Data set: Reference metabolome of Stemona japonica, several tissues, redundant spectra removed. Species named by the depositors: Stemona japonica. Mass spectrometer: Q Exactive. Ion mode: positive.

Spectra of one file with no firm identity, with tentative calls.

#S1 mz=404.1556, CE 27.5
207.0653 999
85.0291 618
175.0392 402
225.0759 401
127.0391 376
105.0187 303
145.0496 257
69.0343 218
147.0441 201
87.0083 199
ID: [M+NH4]+ of C17H22O10; a weak lead is O=C(O)CC(=O)OCC1OC(OCCc2ccc(O)cc2)C(O)C(O)C1O or something close to it.
Structure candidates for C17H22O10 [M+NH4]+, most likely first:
- O=C(O)CC(=O)OCC1OC(OCCc2ccc(O)cc2)C(O)C(O)C1O: 23%
- O=C(O)CC(=O)OCC1OC(Oc2ccc(CCO)cc2)C(O)C(O)C1O (in silico): 4%
- not listed: 73%
Peaks:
- 225.0759: C11H13O5+
- 207.0653: C11H11O4+
- 175.0392: C10H7O3+
- 147.0441: C9H7O2+
- 145.0496: C6H9O4+
- 127.0391: C6H7O3+
- 105.0187: C3H5O4+
- 87.0083: C3H3O3+
- 85.0291: C4H5O2+
- 69.0343: C4H5O+

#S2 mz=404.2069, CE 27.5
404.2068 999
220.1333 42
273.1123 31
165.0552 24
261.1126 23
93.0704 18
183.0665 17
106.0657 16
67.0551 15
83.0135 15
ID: [M+H]+ of C22H29NO6; a weak lead is Hydroxystemofoline, CCC(O)CC12C3CC4C5C(C)C(=C6OC(=O)C(C)=C6OC)OC5(O3)C1CCN42 or something close to it.
Structure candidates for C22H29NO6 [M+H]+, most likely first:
- hydroxystemofoline, COC1=C(C)C(=O)OC1=C1OC23OC4CC(C2C1C)N1CCC3C41CCC(C)O: 14%
- CCCCC12C3CC4C5C(C)C(=C6OC(=O)C(C)=C6OC)OC5(O3)C1C(O)CN42: 5%
- not listed: 81%
Peaks:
- 404.2068: C22H30NO6+ precursor
- 273.1123: C16H17O4+
- 261.1126: C15H17O4+
- 220.1333: C13H18NO2+
- 165.0552: C9H9O3+
- 106.0657: C7H8N+
- 93.0704: C7H9+
- 83.0135: C4H3O2+
- 67.0551: C5H7+

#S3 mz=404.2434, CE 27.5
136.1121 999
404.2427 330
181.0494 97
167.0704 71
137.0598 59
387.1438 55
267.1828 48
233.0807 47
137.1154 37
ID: Best ion formula, uncertain: C23H34NO5+.
Peaks:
- 404.2427: C23H34NO5+ precursor
- 233.0807: C13H13O4+
- 181.0494: C9H9O4+
- 167.0704: C9H11O3+
- 137.0598: C8H9O2+
- 136.1121: C9H14N+
